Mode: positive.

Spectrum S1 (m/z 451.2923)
149.0746 | 155;
167.1545 | 999 <C10H19N2+>;
168.1579 | 54;
195.1494 | 687 <C11H19N2O+>;
196.1528 | 44;
223.1445 | 839 <C12H19N2O2+>;
224.1480 | 53;
241.1550 | 309 <C12H21N2O3+>;
261.1272 | 61;
354.2395 | 28
Result: Ion formula probably C23H39N4O5+. tR 3.5 min.

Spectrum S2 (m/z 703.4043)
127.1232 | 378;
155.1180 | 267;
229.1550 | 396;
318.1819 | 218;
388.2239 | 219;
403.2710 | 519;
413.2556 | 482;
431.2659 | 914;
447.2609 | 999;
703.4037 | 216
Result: Fragments with one fitting formula: 155.1180 C8H15N2O+, 127.1232 C7H15N2+. tR 3.4 min.

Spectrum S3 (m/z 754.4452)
103.0391 | 999 <C4H7O3+>;
117.0912 | 59 <C6H13O2+>;
131.0704 | 156 <C6H11O3+>;
133.0861 | 750 <C6H13O3+>;
147.0654 | 149 <C6H11O4+>;
175.0966 | 64 <C8H15O4+>;
177.1124 | 167 <C8H17O4+>;
191.0914 | 45 <C8H15O5+>;
207.1235 | 54 <C9H19O5+>;
544.2798 | 122
Result: C32H68NO18+; most likely C32H64O18 as [M+NH4]+. No structure assigned. tR 3.3 min.

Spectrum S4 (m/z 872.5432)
110.0717 | 62;
129.1025 | 110;
131.0703 | 110 <C6H11O3+>;
133.0861 | 999 <C6H13O3+>;
155.0815 | 67;
171.0771 | 76;
177.1124 | 234 <C8H17O4+>;
229.1549 | 72;
452.9723 | 65;
497.2402 | 64
Result: Tentatively OCCOCCOCCOCCOCCOCCOCCOCCOCCOCCOCCOCCOCCOCCOCCOCCOCCOCCOCCO (C38H78O20, [M+NH4]+). This scan alone may not settle the call. tR 3.5 min.
Ranked candidates for C38H78O20 [M+NH4]+: OCCOCCOCCOCCOCCOCCOCCOCCOCCOCCOCCOCCOCCOCCOCCOCCOCCOCCOCCO: 0.52; not listed: 0.48

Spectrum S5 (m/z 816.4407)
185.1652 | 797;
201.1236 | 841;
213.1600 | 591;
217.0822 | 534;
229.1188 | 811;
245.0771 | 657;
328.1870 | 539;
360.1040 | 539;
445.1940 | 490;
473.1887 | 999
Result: Not annotated. tR 3.5 min.

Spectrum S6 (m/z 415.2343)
103.0391 | 240 <C4H7O3+>;
130.0654 | 178 <C9H8N+>;
133.0861 | 172;
159.0920 | 174 <C10H11N2+>;
170.0603 | 683 <C11H8NO+>;
211.1443 | 232 <C11H19N2O2+>;
229.1551 | 999 <C11H21N2O3+>;
256.1448 | 128 <C15H18N3O+>;
267.1130 | 149 <C16H15N2O2+>;
398.2080 | 191 <C22H28N3O4+ (loss of NH3)>
Result: Tentatively CCC(C)C(NC(=O)C1CCCN1C(=O)C(N)Cc1c[nH]c2ccccc12)C(=O)O or a related isomer (C22H30N4O4, [M+H]+). tR 3.5 min.
Ranked candidates for C22H30N4O4 [M+H]+: CCC(C)C(NC(=O)C1CCCN1C(=O)C(N)Cc1c[nH]c2ccccc12)C(=O)O: 0.10; CC(C)CC(NC(=O)C1CCCN1C(=O)C(N)Cc1c[nH]c2ccccc12)C(=O)O: 0.06; not listed: 0.84

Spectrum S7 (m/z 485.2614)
110.0716 | 124 <C5H8N3+>;
120.0810 | 555;
129.1025 | 152;
132.1021 | 501 <C6H14NO2+>;
213.0872 | 149 <C9H13N2O4+>;
229.1551 | 98 <C11H21N2O3+>;
241.0821 | 438 <C10H13N2O5+>;
245.1863 | 999 <C12H25N2O3+>;
326.1717 | 297 <C15H24N3O5+>;
354.1664 | 313 <C16H24N3O6+>
Result: Ion formula probably C22H37N4O8+. tR 3.3 min.

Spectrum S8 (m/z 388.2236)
120.0809 | 396;
132.0808 | 415 <C9H10N+>;
201.1387 | 999 <C13H17N2+>;
202.1422 | 75;
229.1338 | 510 <C14H17N2O+>;
257.1287 | 616 <C15H17N2O2+>;
258.1324 | 56;
291.1705 | 626 <C16H23N2O3+ (loss of C5H7NO)>;
292.1740 | 55;
388.2234 | 223 <C21H30N3O4+ precursor>
Result: C21H30N3O4+; most likely C21H29N3O4 as [M+H]+. No structure assigned. tR 3.4 min.

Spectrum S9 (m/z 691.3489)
213.1236 | 167 <C10H17N2O3+>;
280.1660 | 120 <C14H22N3O3+>;
296.1610 | 195 <C14H22N3O4+>;
298.1765 | 131 <C14H24N3O4+>;
351.2032 | 133 <C17H27N4O4+>;
367.2346 | 174 <C18H31N4O4+>;
395.2296 | 324 <C19H31N4O5+>;
526.2701 | 178;
544.2806 | 105;
691.3494 | 999 <C33H51N6O8S+ precursor>
Result: Ion formula probably C33H51N6O8S+. tR 3.4 min.

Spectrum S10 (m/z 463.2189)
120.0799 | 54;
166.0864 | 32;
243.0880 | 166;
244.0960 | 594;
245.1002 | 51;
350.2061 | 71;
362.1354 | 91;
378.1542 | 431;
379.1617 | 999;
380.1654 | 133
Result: Not annotated. tR 3.4 min.

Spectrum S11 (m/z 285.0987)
120.0811 | 29;
123.0806 | 39;
130.0654 | 29 <C9H8N+>;
133.0862 | 36;
172.9772 | 43;
239.1491 | 40;
245.1288 | 153;
267.0882 | 542 <C14H11N4O2+ (loss of H2O)>;
268.0912 | 34;
285.0987 | 999 <C14H13N4O3+ precursor>
Result: C14H13N4O3+; most likely C14H12N4O3 as [M+H]+. No structure assigned. tR 3.4 min.

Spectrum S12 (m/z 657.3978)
169.1337 | 23;
171.1493 | 27;
195.1129 | 31;
197.1286 | 46 <C10H17N2O2+>;
199.1442 | 77 <C10H19N2O2+>;
263.1392 | 286 <C14H19N2O3+>;
296.1971 | 24;
360.1921 | 999 <C19H26N3O4+>;
361.1952 | 106;
459.2605 | 34
Result: [M+H]+ of C34H52N6O7; probably CC(C)C(N)C(=O)NC(C(=O)NC(C(=O)N1CCCC1C(=O)N1CCCC1C(=O)NC(Cc1ccccc1)C(=O)O)C(C)C)C(C)C or a near isomer. tR 3.5 min.
Ranked candidates for C34H52N6O7 [M+H]+: CC(C)C(N)C(=O)NC(C(=O)NC(C(=O)N1CCCC1C(=O)N1CCCC1C(=O)NC(Cc1ccccc1)C(=O)O)C(C)C)C(C)C: 0.72; not listed: 0.28

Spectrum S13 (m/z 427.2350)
167.1545 | 999 <C10H19N2+>;
183.1494 | 197 <C10H19N2O+>;
195.1494 | 663 <C11H19N2O+>;
211.1444 | 95 <C11H19N2O2+>;
217.0976 | 245 <C12H13N2O2+>;
223.1445 | 727 <C12H19N2O2+>;
235.1081 | 230 <C12H15N2O3+>;
286.1918 | 155 <C17H24N3O+>;
330.1817 | 262 <C18H24N3O3+ (loss of C5H7NO)>;
427.2345 | 125 <C23H31N4O4+ precursor>
Result: Ion formula probably C23H31N4O4+. tR 3.4 min.

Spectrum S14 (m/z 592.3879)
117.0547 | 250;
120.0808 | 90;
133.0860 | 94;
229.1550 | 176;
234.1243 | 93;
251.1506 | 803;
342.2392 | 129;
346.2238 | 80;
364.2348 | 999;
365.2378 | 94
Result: Fragments with one fitting formula: 133.0860 C6H13O3+, 117.0547 C5H9O3+. tR 3.3 min.

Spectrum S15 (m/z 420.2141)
114.0551 | 71 <C5H8NO2+>;
120.0809 | 616;
132.1021 | 49 <C6H14NO2+>;
146.0966 | 222 <C10H12N+>;
190.0864 | 103 <C11H12NO2+>;
217.1339 | 395 <C13H17N2O+>;
245.1287 | 35;
261.1237 | 999 <C14H17N2O3+>;
262.1273 | 95;
289.1188 | 41 <C15H17N2O4+>
Result: C21H30N3O6+; most likely C21H29N3O6 as [M+H]+. No structure assigned. tR 3.4 min.

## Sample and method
Species: Pseudomonas sp. GM102
Mass spectrometer: Q Exactive
Study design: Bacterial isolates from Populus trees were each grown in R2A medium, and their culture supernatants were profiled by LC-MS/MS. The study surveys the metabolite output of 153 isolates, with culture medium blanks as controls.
Extract: methanol-water (1:1)
Method: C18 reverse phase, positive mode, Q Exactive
Medium: R2A
Strain: Pseudomonas sp. GM102
Material: culture supernatant
Dataset: Populus trees 153 microbial isolates
Keywords: Populus tree, Plant-microbiome
